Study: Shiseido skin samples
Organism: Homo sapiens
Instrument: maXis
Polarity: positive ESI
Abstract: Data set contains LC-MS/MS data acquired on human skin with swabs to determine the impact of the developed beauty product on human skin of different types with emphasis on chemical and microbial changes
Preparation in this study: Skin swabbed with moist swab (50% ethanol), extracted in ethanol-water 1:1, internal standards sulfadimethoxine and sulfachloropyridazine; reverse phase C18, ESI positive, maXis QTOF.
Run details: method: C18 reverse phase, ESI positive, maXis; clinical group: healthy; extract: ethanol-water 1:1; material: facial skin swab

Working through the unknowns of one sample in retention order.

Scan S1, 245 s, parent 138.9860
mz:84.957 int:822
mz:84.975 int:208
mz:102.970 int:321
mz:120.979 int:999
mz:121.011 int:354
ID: Reads as inorganic or metal-containing ion. This scan alone may not settle the call.

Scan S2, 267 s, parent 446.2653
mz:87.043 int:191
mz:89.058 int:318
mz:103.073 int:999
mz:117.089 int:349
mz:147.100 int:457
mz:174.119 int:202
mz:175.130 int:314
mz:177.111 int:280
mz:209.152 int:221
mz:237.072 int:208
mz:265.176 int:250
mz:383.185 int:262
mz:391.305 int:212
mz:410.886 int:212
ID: Small ions: 87.043 C4H7O2+. No confident formula. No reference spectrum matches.

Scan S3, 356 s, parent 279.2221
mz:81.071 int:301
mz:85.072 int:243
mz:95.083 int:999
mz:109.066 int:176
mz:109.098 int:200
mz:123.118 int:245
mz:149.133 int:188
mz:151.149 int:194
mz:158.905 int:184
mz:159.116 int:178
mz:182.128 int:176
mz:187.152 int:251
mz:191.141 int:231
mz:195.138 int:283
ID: No confident formula. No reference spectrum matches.

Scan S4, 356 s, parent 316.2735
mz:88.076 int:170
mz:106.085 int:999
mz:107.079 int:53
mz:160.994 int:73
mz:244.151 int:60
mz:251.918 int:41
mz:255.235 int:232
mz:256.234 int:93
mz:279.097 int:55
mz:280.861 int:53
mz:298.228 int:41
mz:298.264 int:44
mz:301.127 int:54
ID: Small ions: 106.085 C4H12NO2+, 88.076 C4H10NO+. No confident formula. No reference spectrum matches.

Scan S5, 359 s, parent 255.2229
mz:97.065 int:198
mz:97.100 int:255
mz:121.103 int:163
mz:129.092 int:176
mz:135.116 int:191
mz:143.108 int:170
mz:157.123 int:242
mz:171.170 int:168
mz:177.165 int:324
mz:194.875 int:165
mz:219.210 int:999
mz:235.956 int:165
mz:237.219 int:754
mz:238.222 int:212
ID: No confident formula. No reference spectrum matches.

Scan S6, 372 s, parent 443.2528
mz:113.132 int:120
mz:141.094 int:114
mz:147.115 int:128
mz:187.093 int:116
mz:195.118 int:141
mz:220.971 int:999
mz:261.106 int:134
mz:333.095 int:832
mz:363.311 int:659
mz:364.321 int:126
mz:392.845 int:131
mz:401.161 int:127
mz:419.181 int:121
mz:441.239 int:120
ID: Small ions: 113.132 C8H17+. No confident formula. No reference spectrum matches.

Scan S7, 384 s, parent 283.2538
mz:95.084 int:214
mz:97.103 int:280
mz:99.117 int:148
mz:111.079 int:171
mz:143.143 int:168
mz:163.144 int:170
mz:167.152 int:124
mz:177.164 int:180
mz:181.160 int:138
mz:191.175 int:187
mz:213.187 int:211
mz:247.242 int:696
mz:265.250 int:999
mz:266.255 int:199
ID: No confident formula. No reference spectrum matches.

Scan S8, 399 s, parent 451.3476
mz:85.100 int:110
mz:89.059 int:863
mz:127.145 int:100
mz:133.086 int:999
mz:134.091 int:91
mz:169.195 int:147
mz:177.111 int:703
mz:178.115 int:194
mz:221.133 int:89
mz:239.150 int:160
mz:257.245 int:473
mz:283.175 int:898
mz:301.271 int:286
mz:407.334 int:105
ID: Small ions: 169.195 C12H25+, 89.059 C4H9O2+, 85.100 C6H13+. No confident formula. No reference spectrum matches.

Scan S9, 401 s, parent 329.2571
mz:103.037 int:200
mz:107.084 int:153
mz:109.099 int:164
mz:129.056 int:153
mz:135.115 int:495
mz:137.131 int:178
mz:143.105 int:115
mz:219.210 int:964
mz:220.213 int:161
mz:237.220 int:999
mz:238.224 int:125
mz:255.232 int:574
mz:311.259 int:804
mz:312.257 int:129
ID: Small ions: 103.037 C4H7O3+. No confident formula. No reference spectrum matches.

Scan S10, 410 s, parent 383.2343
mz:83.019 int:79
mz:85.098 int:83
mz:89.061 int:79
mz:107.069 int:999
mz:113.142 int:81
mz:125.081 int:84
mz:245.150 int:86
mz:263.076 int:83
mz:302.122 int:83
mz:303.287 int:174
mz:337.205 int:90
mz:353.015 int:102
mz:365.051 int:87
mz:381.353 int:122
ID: Small ions: 107.069 C4H11O3+, 89.061 C4H9O2+. No confident formula. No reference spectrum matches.

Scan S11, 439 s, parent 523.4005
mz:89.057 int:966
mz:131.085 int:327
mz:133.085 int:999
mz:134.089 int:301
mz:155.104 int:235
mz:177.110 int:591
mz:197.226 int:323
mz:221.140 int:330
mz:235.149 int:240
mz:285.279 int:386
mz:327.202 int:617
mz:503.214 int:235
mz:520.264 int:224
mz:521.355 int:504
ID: Tentative composition C31H55O6+.

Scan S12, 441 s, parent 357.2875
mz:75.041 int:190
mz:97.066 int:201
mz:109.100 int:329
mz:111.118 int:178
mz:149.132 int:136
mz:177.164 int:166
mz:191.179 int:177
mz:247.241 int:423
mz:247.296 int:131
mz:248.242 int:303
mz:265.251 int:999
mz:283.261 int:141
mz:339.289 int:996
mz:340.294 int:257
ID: Small ions: 111.118 C8H15+. No confident formula. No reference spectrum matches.

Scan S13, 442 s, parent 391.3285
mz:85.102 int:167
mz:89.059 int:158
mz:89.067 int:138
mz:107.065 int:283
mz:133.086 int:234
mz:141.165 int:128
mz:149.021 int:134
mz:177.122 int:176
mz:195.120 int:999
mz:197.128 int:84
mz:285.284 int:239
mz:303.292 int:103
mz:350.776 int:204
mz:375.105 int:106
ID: Small ions: 141.165 C10H21+, 89.059 C4H9O2+, 85.102 C6H13+. No confident formula. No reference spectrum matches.

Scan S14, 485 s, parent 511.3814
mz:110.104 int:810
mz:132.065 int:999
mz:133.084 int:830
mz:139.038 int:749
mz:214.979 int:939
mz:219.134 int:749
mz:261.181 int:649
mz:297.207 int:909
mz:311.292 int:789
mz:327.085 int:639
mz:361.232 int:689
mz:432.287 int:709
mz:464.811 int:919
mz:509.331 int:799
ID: Tentative composition C33H51O4+. This scan alone may not settle the call.

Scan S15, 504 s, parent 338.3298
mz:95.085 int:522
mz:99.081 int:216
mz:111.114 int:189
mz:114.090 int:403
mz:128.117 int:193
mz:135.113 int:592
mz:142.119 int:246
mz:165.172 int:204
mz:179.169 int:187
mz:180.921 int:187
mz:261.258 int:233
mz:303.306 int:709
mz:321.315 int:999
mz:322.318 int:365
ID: No confident formula. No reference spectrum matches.
